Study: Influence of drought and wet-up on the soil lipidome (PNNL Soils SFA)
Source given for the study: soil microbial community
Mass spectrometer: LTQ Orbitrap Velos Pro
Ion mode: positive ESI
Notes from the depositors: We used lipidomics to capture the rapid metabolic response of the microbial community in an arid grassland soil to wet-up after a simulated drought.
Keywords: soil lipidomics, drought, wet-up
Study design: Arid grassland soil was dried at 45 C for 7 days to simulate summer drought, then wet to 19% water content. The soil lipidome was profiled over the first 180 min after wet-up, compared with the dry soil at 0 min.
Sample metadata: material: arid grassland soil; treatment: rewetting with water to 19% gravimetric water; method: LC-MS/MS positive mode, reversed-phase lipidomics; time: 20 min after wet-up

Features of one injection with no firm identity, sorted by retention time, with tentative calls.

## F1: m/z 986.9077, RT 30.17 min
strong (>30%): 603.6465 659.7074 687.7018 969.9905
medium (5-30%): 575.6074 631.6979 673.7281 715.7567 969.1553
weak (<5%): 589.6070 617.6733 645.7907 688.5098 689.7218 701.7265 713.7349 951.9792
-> Composition C63H120NO6+; not identified further.

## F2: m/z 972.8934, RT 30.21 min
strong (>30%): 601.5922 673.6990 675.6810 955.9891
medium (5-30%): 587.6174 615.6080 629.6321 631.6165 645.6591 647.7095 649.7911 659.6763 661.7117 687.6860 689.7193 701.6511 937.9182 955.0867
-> Tentative composition C62H118NO6+.

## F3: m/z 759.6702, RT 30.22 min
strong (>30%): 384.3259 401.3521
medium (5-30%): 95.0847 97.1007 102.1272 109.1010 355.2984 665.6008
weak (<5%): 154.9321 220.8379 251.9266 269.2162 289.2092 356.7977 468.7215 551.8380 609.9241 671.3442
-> Small ions: 109.1010 C8H13+, 102.1272 C6H16N+, 97.1007 C7H13+, 95.0847 C7H11+. Formula candidates: C51H87N2O2+ 0.08. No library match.

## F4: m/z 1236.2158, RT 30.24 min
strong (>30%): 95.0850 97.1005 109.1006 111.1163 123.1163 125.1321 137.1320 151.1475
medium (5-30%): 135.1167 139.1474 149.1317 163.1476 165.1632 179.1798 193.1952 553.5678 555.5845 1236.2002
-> Small ions: 151.1475 C11H19+, 137.1320 C10H17+, 125.1321 C9H17+, 123.1163 C9H15+, 111.1163 C8H15+, 109.1006 C8H13+, 97.1005 C7H13+, 95.0850 C7H11+. Formula: undetermined. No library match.

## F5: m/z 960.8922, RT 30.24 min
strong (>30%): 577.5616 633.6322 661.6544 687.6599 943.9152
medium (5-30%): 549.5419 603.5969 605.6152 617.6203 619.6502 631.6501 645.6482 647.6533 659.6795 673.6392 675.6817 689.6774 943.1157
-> Tentative composition C61H118NO6+.

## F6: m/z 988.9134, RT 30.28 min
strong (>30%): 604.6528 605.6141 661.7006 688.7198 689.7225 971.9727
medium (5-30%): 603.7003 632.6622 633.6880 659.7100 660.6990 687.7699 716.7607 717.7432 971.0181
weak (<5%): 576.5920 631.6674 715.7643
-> Composition C63H120NO6+; not identified further. What was isolated is the M+2 isotope of that ion.

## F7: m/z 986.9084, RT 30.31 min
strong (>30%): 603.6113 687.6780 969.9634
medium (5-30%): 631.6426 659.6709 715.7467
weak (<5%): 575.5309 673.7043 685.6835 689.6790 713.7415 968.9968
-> Tentative composition C63H120NO6+.

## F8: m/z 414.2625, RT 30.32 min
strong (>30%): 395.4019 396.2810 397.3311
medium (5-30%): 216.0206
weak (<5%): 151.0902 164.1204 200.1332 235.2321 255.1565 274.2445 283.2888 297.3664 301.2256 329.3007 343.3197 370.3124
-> Composition C25H36NO4+; not identified further. A better scan would help confirm this. Much of the strong signal is not assigned to this ion.

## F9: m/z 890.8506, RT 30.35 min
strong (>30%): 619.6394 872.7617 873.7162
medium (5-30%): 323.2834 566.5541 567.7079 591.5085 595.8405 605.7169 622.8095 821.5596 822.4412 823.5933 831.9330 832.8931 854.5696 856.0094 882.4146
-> Tentative composition C57H112NO5+.

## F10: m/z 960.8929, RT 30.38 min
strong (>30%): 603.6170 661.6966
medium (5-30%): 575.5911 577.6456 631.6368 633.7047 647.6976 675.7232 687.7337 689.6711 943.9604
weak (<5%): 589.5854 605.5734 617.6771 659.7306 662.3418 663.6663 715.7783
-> Tentative composition C61H118NO6+.

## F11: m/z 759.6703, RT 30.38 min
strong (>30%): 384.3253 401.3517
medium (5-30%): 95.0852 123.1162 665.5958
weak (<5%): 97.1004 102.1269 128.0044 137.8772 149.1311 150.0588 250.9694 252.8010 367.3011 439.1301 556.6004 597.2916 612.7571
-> Small ions: 123.1162 C9H15+, 95.0852 C7H11+. Formula: undetermined. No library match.

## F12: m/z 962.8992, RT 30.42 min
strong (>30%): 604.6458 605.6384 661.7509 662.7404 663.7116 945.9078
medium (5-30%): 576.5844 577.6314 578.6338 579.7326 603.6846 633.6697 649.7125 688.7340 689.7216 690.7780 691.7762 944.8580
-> Tentative composition C61H118NO6+. What was isolated is the M+2 isotope of that ion.

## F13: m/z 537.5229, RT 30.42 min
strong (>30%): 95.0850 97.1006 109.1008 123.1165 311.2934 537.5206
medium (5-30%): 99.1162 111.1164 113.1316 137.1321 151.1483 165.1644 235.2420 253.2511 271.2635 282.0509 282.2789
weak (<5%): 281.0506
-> Small ions: 137.1321 C10H17+, 123.1165 C9H15+, 113.1316 C8H17+, 111.1164 C8H15+, 109.1008 C8H13+, 99.1162 C7H15+, 97.1006 C7H13+, 95.0850 C7H11+. Formula candidates: C35H69O3+ 0.86. Top candidate: [M+H]+ of C35H68O3. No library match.

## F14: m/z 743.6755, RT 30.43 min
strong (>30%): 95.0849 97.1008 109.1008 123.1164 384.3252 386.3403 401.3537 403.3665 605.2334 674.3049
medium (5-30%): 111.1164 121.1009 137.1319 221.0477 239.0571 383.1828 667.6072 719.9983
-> Small ions: 137.1319 C10H17+, 123.1164 C9H15+, 121.1009 C9H13+, 111.1164 C8H15+, 109.1008 C8H13+, 97.1008 C7H13+, 95.0849 C7H11+. Formula: undetermined. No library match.

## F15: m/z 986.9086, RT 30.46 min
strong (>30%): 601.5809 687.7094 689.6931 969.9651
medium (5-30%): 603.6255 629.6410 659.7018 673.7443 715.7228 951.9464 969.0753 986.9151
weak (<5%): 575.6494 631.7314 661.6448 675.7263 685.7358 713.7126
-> Tentative composition C63H120NO6+. A better scan would help confirm this.
